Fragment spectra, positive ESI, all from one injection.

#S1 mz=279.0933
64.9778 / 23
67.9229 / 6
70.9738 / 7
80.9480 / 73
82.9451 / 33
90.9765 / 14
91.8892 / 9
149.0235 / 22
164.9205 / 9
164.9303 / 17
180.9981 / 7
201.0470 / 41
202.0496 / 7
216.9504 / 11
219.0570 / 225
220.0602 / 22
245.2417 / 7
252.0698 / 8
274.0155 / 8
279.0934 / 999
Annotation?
Composition C18H16OP+; not identified further. This scan alone may not settle the call. Retention time: 250 s.

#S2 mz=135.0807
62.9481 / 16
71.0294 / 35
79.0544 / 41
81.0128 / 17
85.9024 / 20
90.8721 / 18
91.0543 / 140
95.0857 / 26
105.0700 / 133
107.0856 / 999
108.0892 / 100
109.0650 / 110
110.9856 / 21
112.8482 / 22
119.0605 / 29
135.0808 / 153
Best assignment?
Ion C9H11O+, likely [M+H]+ of C9H10O; structure open. Likely class: Benzene and substituted derivatives. Retention time: 250 s.
Chance of each structure for C9H10O [M+H]+: 15% 3,4-Dimethylbenzaldehyde, Cc1ccc(C=O)cc1C; 7% 2,4-Dimethylbenzaldehyde, Cc1ccc(C=O)c(C)c1; 4% 3,5-Dimethylbenzaldehyde, Cc1cc(C)cc(C=O)c1; 74% other
Peaks: 79.0544 C6H7+ (C3H4O lost); 91.0543 C7H7+ (C2H4O lost); 105.0700 C8H9+ (CH2O lost); 107.0856 C8H11+ (CO lost); 109.0650 C7H9O+ (C2H2 lost); 135.0808 C9H11O+ (precursor)

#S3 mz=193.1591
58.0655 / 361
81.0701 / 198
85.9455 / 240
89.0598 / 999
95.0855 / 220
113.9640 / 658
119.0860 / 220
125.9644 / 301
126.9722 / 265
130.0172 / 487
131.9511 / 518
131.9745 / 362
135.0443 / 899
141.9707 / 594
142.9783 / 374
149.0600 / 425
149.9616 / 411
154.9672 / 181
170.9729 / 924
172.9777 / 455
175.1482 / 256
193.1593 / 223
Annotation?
Composition C13H21O+; not identified further. This scan alone may not settle the call. Some main peaks are unassigned, so the spectrum may be mixed. Retention time: 251 s.

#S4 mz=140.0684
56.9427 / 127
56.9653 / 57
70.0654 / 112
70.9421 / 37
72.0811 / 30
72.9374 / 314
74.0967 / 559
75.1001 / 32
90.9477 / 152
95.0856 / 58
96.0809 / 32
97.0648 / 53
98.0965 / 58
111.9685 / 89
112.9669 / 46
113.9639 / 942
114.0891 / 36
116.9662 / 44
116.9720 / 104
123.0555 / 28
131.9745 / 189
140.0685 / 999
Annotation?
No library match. Formula: undetermined. Fragments with one fitting formula: 70.0654 C4H8N+. Retention time: 253 s.

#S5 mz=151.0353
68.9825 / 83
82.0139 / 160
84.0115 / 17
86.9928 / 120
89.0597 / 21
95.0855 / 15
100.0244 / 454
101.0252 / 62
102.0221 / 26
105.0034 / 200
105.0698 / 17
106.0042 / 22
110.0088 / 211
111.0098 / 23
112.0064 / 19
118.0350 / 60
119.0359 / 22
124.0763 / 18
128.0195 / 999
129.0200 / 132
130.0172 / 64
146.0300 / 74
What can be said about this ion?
Probably not a sample metabolite as such: magnesium adduct ion, MgC5H7N2O2+. Retention time: 253 s.

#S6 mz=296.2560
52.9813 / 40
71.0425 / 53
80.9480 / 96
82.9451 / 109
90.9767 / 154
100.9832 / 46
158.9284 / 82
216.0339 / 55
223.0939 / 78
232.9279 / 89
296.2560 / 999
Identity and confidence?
Ion formula probably C16H35NNaO2+. This ion alone may not settle the call. Retention time: 254 s.

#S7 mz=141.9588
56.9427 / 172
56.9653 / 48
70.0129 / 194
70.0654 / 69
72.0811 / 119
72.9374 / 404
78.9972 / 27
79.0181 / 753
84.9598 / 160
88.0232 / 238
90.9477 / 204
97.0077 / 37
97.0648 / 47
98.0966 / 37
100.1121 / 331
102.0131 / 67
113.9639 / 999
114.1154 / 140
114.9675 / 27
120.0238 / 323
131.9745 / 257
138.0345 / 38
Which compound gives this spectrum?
Probably not a sample metabolite as such: iron adduct ion, FeC3H4NO2+. Retention time: 256 s.

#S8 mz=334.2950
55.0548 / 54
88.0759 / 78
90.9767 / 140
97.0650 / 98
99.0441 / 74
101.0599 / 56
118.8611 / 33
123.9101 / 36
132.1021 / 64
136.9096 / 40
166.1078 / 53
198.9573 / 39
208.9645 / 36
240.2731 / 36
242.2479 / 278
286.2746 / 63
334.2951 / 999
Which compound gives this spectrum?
Ion formula probably C18H40NO4+. Retention time: 257 s.
Peaks: 55.0548 C4H7+; 88.0759 C4H10NO+; 97.0650 C6H9O+; 99.0441 C5H7O2+; 101.0599 C5H9O2+; 132.1021 C6H14NO2+; 166.1078 C6H16NO4+ (C12H24 lost); 242.2479 C15H32NO+ (C3H8O3 lost); 286.2746 C17H36NO2+ (CH4O2 lost); 334.2951 C18H40NO4+ (precursor)

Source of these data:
This injection: blank or medium control
